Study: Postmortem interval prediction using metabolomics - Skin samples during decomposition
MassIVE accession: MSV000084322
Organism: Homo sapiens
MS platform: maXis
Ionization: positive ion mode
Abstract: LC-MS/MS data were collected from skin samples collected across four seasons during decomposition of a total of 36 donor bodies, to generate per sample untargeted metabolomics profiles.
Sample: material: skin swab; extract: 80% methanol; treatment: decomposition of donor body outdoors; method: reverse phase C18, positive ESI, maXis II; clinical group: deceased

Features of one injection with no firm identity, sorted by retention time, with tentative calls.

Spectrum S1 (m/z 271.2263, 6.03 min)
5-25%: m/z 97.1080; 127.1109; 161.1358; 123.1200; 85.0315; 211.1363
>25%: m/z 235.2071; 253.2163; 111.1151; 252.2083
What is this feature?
Neutral losses: H2O to 253.2163, 2 H2O to 235.2071.

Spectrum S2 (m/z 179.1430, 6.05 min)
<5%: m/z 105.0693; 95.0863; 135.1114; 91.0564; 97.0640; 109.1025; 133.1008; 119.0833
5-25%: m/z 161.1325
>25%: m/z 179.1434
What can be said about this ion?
Ion formula probably C12H19O+. This scan alone may not settle the call. Estimated probability 0.88.
Chance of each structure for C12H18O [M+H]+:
  5,5-dimethyl-2,3,4,4a,6,7-hexahydronaphthalen-1-one, CC1(C)CCC=C2C(=O)CCCC21: 0.05
  9a-methyl-2,3,4,7,8,9-hexahydro-1H-benzo[7]annulen-6-one, CC12CCCCC1=CC(=O)CCC2: 0.05
  3,8-dimethylspiro[4.5]dec-1-en-4-one, CC1CCC2(C=CC(C)C2=O)CC1: 0.04
  1,4a-dimethyl-3,4,5,6,7,8-hexahydronaphthalen-2-one, CC1=C2CCCCC2(C)CCC1=O: 0.03
  none of these: 0.83
Annotated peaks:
  179.1434: C12H19O+ precursor
  161.1325: C12H17+ loss of H2O
  133.1008: C10H13+ loss of C2H6O
  109.1025: C8H13+ loss of C4H6O
  105.0693: C8H9+ loss of C4H10O
  97.0640: C6H9O+ loss of C6H10
  95.0863: C7H11+ loss of C5H8O

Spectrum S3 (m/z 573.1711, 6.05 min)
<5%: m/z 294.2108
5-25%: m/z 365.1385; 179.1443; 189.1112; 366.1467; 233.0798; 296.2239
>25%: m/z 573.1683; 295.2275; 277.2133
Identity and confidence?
Ion formula probably C30H30NaO10+. This scan alone may not settle the call.

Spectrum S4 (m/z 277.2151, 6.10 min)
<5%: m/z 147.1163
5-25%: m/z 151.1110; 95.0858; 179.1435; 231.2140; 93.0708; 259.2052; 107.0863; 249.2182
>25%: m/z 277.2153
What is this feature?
Composition C18H29O2+; not identified further. This scan alone may not settle the call. Estimated probability 0.93.
Annotated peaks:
  277.2153: C18H29O2+ precursor
  259.2052: C18H27O+ loss of H2O
  179.1435: C12H19O+ loss of C6H10O
  151.1110: C10H15O+
  147.1163: C11H15+
  107.0863: C8H11+
  95.0858: C7H11+
  93.0708: C7H9+

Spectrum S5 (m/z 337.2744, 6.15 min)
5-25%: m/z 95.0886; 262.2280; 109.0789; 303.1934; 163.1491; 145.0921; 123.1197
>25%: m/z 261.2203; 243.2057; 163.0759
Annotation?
Ion formula probably C21H37O3+.

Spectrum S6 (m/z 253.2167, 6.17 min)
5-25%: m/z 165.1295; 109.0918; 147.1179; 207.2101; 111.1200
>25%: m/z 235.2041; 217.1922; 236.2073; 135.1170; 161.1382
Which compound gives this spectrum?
Neutral losses: CH2O2 to 207.2101.

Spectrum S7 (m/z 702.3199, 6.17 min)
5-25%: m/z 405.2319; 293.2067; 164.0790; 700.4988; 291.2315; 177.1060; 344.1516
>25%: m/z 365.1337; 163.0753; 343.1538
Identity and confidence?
Ion formula probably C40H48NO10+. Another ion of the same compound would help confirm this. Estimated probability 0.62.
Annotated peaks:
  365.1337: C29H17+
  343.1538: C20H23O5+
  291.2315: C19H31O2+
  163.0753: C10H11O2+

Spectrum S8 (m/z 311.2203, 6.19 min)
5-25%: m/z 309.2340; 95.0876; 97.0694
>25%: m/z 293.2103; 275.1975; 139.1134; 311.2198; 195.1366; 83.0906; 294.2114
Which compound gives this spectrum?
Ion formula probably C18H31O4+.

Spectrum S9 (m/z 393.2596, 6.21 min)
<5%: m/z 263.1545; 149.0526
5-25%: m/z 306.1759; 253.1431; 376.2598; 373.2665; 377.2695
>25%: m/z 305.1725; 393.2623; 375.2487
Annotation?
Neutral losses: H2O to 375.2487.

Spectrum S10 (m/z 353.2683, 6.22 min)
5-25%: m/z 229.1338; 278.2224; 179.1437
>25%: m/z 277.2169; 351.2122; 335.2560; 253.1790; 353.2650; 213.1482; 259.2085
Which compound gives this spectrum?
Ion formula probably C21H37O4+. Estimated probability 0.85.
Annotated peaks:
  353.2650: C21H37O4+ precursor
  335.2560: C21H35O3+ loss of H2O
  277.2169: C18H29O2+ loss of C3H8O2
  259.2085: C18H27O+ loss of C3H10O3
  253.1790: C15H25O3+
  213.1482: C12H21O3+
  179.1437: C12H19O+

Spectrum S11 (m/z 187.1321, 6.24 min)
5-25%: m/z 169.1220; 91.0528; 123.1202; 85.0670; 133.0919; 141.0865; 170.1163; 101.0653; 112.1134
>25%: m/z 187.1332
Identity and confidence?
Ion formula probably C10H19O3+.

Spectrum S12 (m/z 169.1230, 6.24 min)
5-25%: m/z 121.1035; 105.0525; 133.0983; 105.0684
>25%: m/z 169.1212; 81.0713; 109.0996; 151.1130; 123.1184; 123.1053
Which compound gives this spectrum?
Ion C10H17O2+, likely [M+H]+ of C10H16O2; structure open. Estimated probability 0.89.
Chance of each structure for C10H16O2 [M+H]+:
  jasmolactone, CC=CCCC1CCCC(=O)O1: 0.20
  Jasmine lactone, CCC=CCC1CCCC(=O)O1: 0.08
  UNII-X12NB2ST6R, CCC=CCCC1CCC(=O)O1: 0.07
  none of these: 0.65
Annotated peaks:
  169.1212: C10H17O2+ precursor
  151.1130: C10H15O+ loss of H2O
  123.1184: C9H15+ loss of CH2O2
  109.0996: C8H13+ loss of C2H4O2
  105.0684: C8H9+ loss of C2H8O2
  81.0713: C6H9+ loss of C4H8O2

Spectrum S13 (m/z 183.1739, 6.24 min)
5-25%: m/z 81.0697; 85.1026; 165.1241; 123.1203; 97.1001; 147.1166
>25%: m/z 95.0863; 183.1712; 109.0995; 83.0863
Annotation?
Candidate ion formulas, none certain: C12H23O+, score 0.79. Top candidate: [M+H]+ of C12H22O. Assuming C12H23O+: main product ions: 109.0995 C8H13+, 97.1001 C7H13+, 95.0863 C7H11+, 85.1026 C6H13+, 83.0863 C6H11+, 81.0697 C6H9+.

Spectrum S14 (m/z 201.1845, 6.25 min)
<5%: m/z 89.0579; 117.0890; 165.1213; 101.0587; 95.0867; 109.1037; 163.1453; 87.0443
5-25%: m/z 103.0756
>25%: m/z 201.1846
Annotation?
Ion C12H25O2+, likely [M+H]+ of C12H24O2; structure open. This scan alone may not settle the call. Estimated probability 0.93.
Chance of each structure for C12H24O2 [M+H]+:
  Dodecanoic acid, CCCCCCCCCCCC(=O)O: 0.30
  none of these: 0.70
Annotated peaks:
  201.1846: C12H25O2+ precursor
  103.0756: C5H11O2+ loss of C7H14
  101.0587: C5H9O2+
  95.0867: C7H11+
  87.0443: C4H7O2+

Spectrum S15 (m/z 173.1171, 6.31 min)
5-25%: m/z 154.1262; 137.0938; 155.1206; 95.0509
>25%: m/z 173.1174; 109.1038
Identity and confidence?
Composition C9H17O3+; not identified further. This scan alone may not settle the call.

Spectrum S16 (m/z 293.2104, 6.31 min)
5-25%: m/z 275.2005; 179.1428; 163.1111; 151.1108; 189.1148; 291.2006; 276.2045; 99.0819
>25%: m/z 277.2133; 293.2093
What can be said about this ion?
Ion formula probably C18H29O3+.

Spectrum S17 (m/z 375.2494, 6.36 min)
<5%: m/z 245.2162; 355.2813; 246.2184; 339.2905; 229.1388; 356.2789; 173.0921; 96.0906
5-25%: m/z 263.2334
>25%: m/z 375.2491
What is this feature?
Ion formula probably C21H36NaO4+. Another ion of the same compound would help confirm this.

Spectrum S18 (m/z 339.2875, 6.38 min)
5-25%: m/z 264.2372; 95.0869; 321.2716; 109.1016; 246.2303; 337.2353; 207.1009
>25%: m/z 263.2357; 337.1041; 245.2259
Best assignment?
Likely the lipid FA 18:2 ester of propylene glycol (C21H38O3, [M+H]+). Estimated probability 0.77.
Annotated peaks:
  263.2357: C18H31O+ loss of C3H8O2
  245.2259: C18H29+ loss of C3H10O3
  109.1016: C8H13+
  95.0869: C7H11+

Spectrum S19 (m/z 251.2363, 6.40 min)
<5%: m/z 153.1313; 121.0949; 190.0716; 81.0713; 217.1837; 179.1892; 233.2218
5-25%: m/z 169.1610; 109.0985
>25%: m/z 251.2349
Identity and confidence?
Composition C17H31O+; not identified further. This scan alone may not settle the call.

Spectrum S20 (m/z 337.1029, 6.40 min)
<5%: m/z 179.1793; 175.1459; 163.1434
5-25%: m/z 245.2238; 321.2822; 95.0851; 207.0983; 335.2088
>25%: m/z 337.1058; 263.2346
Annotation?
Ion formula probably C18H18NaO5+. Another ion of the same compound would help confirm this.

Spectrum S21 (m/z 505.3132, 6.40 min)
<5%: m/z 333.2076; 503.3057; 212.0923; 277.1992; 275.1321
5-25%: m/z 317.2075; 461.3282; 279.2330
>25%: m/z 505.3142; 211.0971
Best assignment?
Neutral losses: CO2 to 461.3282.

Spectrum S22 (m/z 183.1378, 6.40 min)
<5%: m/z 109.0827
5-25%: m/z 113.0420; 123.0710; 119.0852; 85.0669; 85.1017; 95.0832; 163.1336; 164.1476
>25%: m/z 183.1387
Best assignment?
Ion formula probably C11H19O2+.

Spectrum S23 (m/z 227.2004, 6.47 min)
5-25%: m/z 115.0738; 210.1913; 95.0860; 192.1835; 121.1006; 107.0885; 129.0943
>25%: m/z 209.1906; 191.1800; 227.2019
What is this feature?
Tentatively delta-Tetradecalactone, CCCCCCCCCC1CCCC(=O)O1 or a related isomer (C14H26O2, [M+H]+). Estimated probability 0.51.
Chance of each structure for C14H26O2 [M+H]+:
  delta-Tetradecalactone, CCCCCCCCCC1CCCC(=O)O1: 0.28
  gamma-Tetradecalactone, CCCCCCCCCCC1CCC(=O)O1: 0.07
  8-heptyloxocan-2-one, CCCCCCCC1CCCCCC(=O)O1: 0.04
  none of these: 0.61
Annotated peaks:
  227.2019: C14H27O2+ precursor
  209.1906: C14H25O+ loss of H2O
  191.1800: C14H23+ loss of 2 H2O
  121.1006: C9H13+
  115.0738: C6H11O2+
  95.0860: C7H11+

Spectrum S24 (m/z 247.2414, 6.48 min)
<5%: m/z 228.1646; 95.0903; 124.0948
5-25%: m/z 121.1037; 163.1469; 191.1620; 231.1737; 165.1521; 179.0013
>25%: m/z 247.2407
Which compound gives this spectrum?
Ion formula probably C18H31+. Another ion of the same compound would help confirm this.

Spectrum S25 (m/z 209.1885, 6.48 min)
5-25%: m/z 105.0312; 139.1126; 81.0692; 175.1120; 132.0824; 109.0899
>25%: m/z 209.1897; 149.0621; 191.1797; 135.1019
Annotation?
Ion formula probably C14H25O+. This scan alone may not settle the call.

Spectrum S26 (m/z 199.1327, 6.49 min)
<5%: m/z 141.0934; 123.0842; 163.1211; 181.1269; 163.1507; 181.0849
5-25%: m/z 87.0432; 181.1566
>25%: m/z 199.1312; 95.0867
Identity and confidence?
Ion formula probably C11H19O3+. Estimated probability 0.69.
Annotated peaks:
  199.1312: C11H19O3+ precursor
  95.0867: C7H11+
  87.0432: C4H7O2+

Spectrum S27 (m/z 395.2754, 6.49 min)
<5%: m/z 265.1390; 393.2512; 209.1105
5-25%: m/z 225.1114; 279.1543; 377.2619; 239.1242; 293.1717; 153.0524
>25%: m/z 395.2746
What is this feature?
Candidate ion formulas, none certain: C18H39N2O7+, score 0.14.

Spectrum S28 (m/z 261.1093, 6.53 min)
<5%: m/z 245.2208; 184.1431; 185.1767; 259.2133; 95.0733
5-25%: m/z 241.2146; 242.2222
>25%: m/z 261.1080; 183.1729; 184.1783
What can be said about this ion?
Ion formula probably C13H18NaO4+. Another ion of the same compound would help confirm this.

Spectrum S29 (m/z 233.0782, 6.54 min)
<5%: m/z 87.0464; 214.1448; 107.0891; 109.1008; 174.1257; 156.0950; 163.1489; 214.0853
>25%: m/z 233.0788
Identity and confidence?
Composition C11H14NaO4+; not identified further. Another ion of the same compound would help confirm this.

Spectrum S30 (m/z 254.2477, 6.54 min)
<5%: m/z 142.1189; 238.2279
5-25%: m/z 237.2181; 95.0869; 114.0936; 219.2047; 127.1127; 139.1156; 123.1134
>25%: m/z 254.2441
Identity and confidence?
Fragments with one fitting formula: 95.0869 C7H11+.

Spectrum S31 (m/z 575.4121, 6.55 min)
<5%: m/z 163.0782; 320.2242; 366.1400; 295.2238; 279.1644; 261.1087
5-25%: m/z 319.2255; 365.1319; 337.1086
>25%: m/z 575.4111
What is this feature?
Ion formula probably C29H60NaO9+. Another ion of the same compound would help confirm this.

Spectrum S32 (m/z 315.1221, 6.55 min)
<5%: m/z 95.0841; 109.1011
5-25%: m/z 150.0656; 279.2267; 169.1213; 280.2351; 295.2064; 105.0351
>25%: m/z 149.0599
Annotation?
Tentatively Diethylene glycol dibenzoate, O=C(OCCOCCOC(=O)c1ccccc1)c1ccccc1 or a related isomer (C18H18O5, [M+H]+). Estimated probability 0.57.
Chance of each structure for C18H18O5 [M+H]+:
  Diethylene glycol dibenzoate, O=C(OCCOCCOC(=O)c1ccccc1)c1ccccc1: 0.43
  none of these: 0.57
Annotated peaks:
  149.0599: C9H9O2+
  109.1011: C8H13+
  105.0351: C7H5O+
  95.0841: C7H11+

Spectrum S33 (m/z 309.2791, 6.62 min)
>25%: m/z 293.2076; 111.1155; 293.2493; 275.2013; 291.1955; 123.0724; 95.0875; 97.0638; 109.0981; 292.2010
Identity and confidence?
Ion formula probably C20H37O2+. This scan alone may not settle the call. Much of the strong signal is not assigned to this ion.

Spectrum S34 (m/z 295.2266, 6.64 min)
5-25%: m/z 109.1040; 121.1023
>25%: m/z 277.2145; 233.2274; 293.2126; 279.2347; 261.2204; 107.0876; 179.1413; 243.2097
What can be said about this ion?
Composition C18H31O3+; not identified further.
